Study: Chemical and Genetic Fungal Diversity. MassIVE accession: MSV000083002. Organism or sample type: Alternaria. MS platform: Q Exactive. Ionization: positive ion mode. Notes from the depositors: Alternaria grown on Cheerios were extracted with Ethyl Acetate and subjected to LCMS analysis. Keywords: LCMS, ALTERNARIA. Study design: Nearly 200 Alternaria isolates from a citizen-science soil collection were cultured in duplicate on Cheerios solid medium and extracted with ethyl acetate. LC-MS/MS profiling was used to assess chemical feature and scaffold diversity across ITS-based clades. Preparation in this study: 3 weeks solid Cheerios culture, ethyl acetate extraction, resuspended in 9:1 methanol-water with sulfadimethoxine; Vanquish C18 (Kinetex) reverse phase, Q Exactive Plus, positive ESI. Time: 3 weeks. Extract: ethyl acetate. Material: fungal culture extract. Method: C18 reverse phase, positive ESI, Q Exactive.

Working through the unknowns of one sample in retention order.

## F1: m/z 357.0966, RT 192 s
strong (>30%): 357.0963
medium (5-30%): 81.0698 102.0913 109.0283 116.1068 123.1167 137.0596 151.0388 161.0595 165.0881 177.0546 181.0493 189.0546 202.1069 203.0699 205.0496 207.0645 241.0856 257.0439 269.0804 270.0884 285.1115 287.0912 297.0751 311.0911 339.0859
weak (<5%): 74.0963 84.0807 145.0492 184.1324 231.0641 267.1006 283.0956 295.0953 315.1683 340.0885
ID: Formula candidates: C17H19ClN2NaO3+, score 0.10. Neutral losses: H2O to 339.0859, CH2O2 to 311.0911, C2H4O2 to 297.0751, C2H2O3 to 283.0956. Fragments with one fitting formula: 145.0492 C6H9O4+, 123.1167 C9H15+, 116.1068 C6H14NO+, 109.0283 C6H5O2+, 102.0913 C5H12NO+, 84.0807 C5H10N+, 81.0698 C6H9+, 74.0963 C4H12N+.

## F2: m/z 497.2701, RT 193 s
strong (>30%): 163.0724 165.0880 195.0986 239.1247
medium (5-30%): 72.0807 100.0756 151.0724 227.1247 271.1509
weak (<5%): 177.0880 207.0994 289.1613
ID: Fragments with one fitting formula: 100.0756 C5H10NO+, 72.0807 C4H10N+.

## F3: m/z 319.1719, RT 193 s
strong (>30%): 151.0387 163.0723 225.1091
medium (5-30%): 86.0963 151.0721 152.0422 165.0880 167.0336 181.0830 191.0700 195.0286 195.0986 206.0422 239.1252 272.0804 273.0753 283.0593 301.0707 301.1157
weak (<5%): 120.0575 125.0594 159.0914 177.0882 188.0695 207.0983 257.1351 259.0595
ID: Best ion formula, uncertain: C13H28NaO7+. Another ion of the same compound would help confirm this.

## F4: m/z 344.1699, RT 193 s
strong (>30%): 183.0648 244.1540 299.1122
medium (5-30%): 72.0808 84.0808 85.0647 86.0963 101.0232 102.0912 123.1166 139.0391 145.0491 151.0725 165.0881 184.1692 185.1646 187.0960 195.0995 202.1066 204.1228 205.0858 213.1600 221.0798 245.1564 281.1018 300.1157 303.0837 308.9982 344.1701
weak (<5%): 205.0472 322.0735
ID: Best ion formula, uncertain: C16H26NO7+. Another ion of the same compound would help confirm this.
Annotated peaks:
- 344.1701 = C16H26NO7+ (precursor)
- 299.1122 = C14H19O7+ loss of C2H7N
- 281.1018 = C14H17O6+ loss of C2H9NO
- 244.1540 = C12H22NO4+
- 204.1228 = C9H18NO4+
- 202.1066 = C9H16NO4+
- 187.0960 = C9H15O4+
- 184.1692 = C11H22NO+
- 183.0648 = C9H11O4+
- 145.0491 = C6H9O4+
- 139.0391 = C7H7O3+
- 123.1166 = C9H15+
- 102.0912 = C5H12NO+
- 101.0232 = C4H5O3+
- 86.0963 = C5H12N+
- 85.0647 = C5H9O+
- 84.0808 = C5H10N+
- 72.0808 = C4H10N+

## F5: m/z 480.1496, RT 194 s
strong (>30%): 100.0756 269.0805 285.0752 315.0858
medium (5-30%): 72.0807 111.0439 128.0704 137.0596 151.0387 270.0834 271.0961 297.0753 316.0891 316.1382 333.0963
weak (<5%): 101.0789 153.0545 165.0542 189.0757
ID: Best ion formula, uncertain: C22H26NO11+.
Annotated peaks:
- 333.0963 = C17H17O7+
- 316.1382 = C14H22NO7+
- 315.0858 = C17H15O6+
- 297.0753 = C17H13O5+
- 285.0752 = C16H13O5+
- 271.0961 = C16H15O4+
- 269.0805 = C16H13O4+
- 189.0757 = C8H13O5+
- 165.0542 = C9H9O3+
- 153.0545 = C8H9O3+
- 151.0387 = C8H7O3+
- 137.0596 = C8H9O2+
- 111.0439 = C6H7O2+

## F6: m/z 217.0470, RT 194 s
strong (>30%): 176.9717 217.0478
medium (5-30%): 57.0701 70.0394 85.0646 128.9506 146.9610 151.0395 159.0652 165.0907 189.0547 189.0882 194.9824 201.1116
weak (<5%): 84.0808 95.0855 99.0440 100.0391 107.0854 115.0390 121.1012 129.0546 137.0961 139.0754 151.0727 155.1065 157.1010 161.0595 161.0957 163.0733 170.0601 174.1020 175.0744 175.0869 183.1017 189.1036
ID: Ion formula C10H10NaO4+; adduct and structure open. Another ion of the same compound would help confirm this.

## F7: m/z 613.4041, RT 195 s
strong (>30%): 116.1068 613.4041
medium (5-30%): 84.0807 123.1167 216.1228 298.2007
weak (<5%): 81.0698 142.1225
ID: Best ion formula, uncertain: C32H57N2O9+.
Annotated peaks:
- 613.4041 = C32H57N2O9+ (precursor)
- 298.2007 = C16H28NO4+
- 216.1228 = C10H18NO4+
- 142.1225 = C8H16NO+
- 123.1167 = C9H15+
- 116.1068 = C6H14NO+
- 84.0807 = C5H10N+
- 81.0698 = C6H9+

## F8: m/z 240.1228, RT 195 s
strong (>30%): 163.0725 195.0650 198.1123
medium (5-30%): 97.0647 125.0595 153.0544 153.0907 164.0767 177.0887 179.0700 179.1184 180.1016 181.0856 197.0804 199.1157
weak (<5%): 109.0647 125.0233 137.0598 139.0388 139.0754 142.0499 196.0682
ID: Best ion formula, uncertain: C12H18NO4+.
Annotated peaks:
- 198.1123 = C10H16NO3+ loss of C2H2O
- 197.0804 = C10H13O4+ loss of C2H5N
- 195.0650 = C10H11O4+ loss of C2H7N
- 181.0856 = C10H13O3+ loss of C2H5NO
- 180.1016 = C10H14NO2+ loss of C2H4O2
- 179.0700 = C10H11O3+ loss of C2H7NO
- 153.0907 = C9H13O2+ loss of C3H5NO2
- 153.0544 = C8H9O3+ loss of C4H9NO
- 142.0499 = C6H8NO3+ loss of C6H10O
- 139.0754 = C8H11O2+
- 139.0388 = C7H7O3+
- 137.0598 = C8H9O2+
- 125.0595 = C7H9O2+
- 125.0233 = C6H5O3+
- 109.0647 = C7H9O+
- 97.0647 = C6H9O+

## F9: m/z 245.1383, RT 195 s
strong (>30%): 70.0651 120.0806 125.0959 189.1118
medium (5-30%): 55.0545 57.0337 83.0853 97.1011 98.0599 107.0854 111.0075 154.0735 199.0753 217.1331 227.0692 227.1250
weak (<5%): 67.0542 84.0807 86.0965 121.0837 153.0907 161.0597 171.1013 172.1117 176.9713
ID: Fragments with one fitting formula: 125.0959 C8H13O+, 120.0806 C8H10N+, 107.0854 C8H11+, 98.0599 C5H8NO+, 97.1011 C7H13+, 83.0853 C6H11+, 70.0651 C4H8N+, 57.0337 C3H5O+, 55.0545 C4H7+.

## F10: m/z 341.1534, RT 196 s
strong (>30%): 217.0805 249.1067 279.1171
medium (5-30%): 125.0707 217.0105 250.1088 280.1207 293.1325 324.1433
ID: Likely formula C11H22N6O5 ([M+Na]+, ion C11H22N6NaO5+).
Possible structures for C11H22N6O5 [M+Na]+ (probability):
- COCNc1nc(N(CO)COC)nc(N(CO)COC)n1 20%
- COCN(CO)c1nc(NCO)nc(N(COC)COC)n1 17%
- none of these 63%
Annotated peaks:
- 293.1325 = C10H18N6NaO3+ loss of CH4O2
- 279.1171 = C9H16N6NaO3+ loss of C2H6O2
- 249.1067 = C8H14N6NaO2+ loss of C3H8O3
- 217.0805 = C6H11N5O4+•
- 125.0707 = C6H9N2O+

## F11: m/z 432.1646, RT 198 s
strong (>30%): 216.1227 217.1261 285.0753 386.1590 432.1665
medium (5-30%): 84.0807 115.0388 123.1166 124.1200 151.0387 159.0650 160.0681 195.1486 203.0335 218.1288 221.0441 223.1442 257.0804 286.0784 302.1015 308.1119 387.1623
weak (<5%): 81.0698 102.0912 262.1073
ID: Best ion formula, uncertain: C22H26NO8+.
Annotated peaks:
- 432.1665 = C22H26NO8+ (precursor)
- 386.1590 = C21H24NO6+ loss of CH2O2
- 308.1119 = C15H18NO6+
- 302.1015 = C16H16NO5+
- 285.0753 = C16H13O5+
- 262.1073 = C14H16NO4+
- 257.0804 = C15H13O4+
- 221.0441 = C11H9O5+
- 216.1227 = C10H18NO4+
- 203.0335 = C11H7O4+
- 159.0650 = C7H11O4+
- 151.0387 = C8H7O3+
- 123.1166 = C9H15+
- 115.0388 = C5H7O3+
- 102.0912 = C5H12NO+
- 84.0807 = C5H10N+
- 81.0698 = C6H9+

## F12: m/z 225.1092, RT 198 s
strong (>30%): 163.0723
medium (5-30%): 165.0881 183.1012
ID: Formula candidates: C10H18NaO4+, score 0.16. Neutral losses: C2H4O2 to 165.0881.

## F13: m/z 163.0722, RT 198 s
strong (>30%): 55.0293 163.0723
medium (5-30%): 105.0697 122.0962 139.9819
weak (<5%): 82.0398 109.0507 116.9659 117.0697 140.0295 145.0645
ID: Fragments with one fitting formula: 109.0507 C4H5N4+, 82.0398 C3H4N3+, 55.0293 C2H3N2+.

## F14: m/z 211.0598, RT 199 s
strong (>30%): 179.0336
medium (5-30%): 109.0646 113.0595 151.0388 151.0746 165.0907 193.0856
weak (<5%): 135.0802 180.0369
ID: Likely formula C10H10O5 ([M+H]+, ion C10H11O5+).
Annotated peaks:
- 179.0336 = C9H7O4+ loss of CH4O
- 151.0388 = C8H7O3+ loss of C2H4O2
- 113.0595 = C6H9O2+ loss of C4H2O3
- 109.0646 = C7H9O+

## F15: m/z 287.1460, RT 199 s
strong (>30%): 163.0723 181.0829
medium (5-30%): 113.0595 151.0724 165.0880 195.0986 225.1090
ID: Not annotated.

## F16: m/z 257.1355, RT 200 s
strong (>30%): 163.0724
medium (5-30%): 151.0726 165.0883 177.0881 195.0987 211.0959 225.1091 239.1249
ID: Neutral losses: CH4O to 225.1091.
